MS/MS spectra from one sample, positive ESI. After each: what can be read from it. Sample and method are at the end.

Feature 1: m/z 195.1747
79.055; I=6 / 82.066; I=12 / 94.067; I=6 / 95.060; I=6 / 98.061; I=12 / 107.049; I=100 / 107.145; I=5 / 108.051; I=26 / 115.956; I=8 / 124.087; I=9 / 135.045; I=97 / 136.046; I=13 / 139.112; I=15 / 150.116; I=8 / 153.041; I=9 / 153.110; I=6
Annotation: Ion C13H23O+, likely [M+H]+ of C13H22O; structure open. Some main peaks are unassigned, so the spectrum may be mixed. Observed at 371 s.

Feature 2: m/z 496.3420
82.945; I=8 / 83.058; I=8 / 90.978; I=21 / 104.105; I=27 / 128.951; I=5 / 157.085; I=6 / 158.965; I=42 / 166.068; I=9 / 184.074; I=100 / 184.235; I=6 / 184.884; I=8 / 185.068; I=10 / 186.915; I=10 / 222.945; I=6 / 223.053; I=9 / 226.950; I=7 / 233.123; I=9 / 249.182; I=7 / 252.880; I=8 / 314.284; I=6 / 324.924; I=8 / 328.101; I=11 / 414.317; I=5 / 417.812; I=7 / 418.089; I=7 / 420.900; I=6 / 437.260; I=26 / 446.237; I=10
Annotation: Ion formula probably C24H51NO7P+. Some main peaks are unassigned, so the spectrum may be mixed. Observed at 372 s.

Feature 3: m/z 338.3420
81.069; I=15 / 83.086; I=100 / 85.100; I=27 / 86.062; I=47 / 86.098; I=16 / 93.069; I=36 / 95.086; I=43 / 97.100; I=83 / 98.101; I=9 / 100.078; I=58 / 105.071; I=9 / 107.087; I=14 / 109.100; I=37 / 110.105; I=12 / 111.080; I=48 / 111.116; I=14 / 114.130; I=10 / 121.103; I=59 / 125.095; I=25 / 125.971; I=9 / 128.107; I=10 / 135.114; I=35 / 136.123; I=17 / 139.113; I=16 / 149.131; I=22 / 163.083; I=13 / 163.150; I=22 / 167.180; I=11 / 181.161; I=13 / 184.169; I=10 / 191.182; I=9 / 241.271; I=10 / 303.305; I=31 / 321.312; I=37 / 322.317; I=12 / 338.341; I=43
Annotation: Ion formula C22H44NO+; adduct and structure open. This scan alone may not settle the call. Observed at 381 s.

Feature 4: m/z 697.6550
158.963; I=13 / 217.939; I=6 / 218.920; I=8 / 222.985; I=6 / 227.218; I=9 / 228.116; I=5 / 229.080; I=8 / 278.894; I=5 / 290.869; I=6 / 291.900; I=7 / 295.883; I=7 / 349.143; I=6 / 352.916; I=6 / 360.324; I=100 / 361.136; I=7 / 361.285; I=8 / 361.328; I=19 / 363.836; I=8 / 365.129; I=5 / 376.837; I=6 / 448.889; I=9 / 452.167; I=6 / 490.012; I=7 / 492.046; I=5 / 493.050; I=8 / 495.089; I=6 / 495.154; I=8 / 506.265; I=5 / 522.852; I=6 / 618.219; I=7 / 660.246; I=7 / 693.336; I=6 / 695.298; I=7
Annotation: Ion formula probably C44H86N2NaO2+. This scan alone may not settle the call. Observed at 386 s.

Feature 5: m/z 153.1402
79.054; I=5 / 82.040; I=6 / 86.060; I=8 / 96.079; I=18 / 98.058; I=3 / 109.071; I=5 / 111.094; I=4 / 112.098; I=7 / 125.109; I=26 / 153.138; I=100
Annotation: Neutral losses: C2H4 to 125.109. Fragments with one fitting formula: 79.054 C6H7+. Observed at 389 s.

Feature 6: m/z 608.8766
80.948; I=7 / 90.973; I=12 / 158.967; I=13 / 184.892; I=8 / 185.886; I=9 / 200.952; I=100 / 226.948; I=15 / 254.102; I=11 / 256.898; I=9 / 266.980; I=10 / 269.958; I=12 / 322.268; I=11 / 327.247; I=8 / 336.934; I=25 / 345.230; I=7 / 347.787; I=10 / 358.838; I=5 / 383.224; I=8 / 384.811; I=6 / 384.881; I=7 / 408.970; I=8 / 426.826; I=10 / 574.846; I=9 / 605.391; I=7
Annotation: Likely inorganic or metal-containing ion. Observed at 390 s.

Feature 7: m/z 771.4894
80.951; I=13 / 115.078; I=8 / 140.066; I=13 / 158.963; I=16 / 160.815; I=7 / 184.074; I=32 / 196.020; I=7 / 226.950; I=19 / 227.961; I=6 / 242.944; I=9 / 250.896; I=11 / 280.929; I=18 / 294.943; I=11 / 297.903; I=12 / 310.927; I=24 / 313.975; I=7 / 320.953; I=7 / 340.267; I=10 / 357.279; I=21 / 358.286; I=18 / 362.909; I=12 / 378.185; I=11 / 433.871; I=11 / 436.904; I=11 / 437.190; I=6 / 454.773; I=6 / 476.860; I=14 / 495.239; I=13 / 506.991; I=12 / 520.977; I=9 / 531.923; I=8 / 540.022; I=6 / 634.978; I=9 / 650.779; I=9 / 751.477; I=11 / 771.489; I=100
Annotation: Ion formula probably C40H72N2O10P+. This scan alone may not settle the call. Observed at 395 s.

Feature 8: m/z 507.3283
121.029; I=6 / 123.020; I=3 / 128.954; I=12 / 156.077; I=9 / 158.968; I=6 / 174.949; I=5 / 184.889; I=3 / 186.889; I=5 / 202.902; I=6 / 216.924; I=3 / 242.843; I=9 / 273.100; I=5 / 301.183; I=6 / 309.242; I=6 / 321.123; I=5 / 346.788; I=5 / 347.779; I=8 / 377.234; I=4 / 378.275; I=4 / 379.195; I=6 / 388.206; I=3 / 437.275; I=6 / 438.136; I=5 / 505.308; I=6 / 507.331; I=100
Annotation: Ion formula probably C29H47O7+. This scan alone may not settle the call. Observed at 397 s.

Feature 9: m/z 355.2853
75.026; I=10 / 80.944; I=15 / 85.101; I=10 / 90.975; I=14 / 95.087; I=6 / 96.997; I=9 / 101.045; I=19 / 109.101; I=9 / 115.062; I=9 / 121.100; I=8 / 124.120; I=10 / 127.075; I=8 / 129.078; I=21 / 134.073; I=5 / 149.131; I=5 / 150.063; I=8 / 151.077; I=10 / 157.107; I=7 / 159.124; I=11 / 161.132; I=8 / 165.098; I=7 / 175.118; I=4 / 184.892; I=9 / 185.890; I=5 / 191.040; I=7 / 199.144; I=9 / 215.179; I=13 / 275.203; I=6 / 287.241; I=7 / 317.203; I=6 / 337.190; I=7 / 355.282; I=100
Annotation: Ion formula probably C21H39O4+. This scan alone may not settle the call. Some main peaks are unassigned, so the spectrum may be mixed. Observed at 405 s.

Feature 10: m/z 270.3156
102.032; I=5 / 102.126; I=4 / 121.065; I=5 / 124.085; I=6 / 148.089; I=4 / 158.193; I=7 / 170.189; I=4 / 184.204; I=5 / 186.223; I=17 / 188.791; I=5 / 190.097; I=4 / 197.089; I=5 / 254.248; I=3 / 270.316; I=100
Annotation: Ion formula C18H40N+; adduct and structure open. Observed at 406 s.

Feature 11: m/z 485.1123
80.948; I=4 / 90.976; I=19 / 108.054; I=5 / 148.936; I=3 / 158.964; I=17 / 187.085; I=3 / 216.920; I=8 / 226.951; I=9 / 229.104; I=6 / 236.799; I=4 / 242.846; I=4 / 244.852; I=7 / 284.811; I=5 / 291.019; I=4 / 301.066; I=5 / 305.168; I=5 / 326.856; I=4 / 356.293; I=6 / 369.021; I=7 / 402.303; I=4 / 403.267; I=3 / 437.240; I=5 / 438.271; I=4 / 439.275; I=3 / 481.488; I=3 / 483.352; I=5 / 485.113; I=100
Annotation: Ion formula C23H21F3N2NaO3S+; adduct and structure open. Another ion of the same compound would help confirm this. Observed at 409 s.

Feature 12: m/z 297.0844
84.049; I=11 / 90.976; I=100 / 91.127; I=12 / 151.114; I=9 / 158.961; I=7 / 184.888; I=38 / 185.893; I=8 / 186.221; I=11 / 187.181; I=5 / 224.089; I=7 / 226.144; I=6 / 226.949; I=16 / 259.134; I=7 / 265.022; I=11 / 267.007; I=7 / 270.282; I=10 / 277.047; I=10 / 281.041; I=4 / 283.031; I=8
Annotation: Likely inorganic or metal-containing ion. Observed at 410 s.

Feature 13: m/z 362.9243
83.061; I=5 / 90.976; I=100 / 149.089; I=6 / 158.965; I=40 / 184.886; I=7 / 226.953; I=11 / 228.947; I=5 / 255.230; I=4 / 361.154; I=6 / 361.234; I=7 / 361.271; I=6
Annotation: Likely inorganic or metal-containing ion. Observed at 411 s.

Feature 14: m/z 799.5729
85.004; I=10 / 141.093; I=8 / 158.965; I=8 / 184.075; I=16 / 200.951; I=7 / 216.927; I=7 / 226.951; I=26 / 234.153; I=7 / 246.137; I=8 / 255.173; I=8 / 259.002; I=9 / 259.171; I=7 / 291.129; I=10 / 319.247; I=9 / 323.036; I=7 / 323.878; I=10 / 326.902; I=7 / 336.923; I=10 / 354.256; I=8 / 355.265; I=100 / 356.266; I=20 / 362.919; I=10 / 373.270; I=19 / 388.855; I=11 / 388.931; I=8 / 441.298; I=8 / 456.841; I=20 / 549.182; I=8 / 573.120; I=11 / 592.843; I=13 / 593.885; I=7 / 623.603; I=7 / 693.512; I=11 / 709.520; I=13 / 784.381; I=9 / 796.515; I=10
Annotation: Ion formula probably C48H79O9+. This scan alone may not settle the call. Observed at 411 s.

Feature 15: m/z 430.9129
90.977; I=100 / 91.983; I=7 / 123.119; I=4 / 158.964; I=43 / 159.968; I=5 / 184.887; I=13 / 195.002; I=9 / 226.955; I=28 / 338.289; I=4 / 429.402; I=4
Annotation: Probably not a sample metabolite as such: salt cluster ion, C6H6O12Na7+. Observed at 412 s.

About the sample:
Source: Bacteroides fragilis
Acquired on: maXis
Sample: medium: reinforced clostridial medium with bile salts; extract: methanol; material: bacterial culture; method: polar C18 reverse phase, positive ESI, maXis Q-ToF; strain: Bacteroides fragilis CL07T12C05; time: 72 h anaerobic incubation
Data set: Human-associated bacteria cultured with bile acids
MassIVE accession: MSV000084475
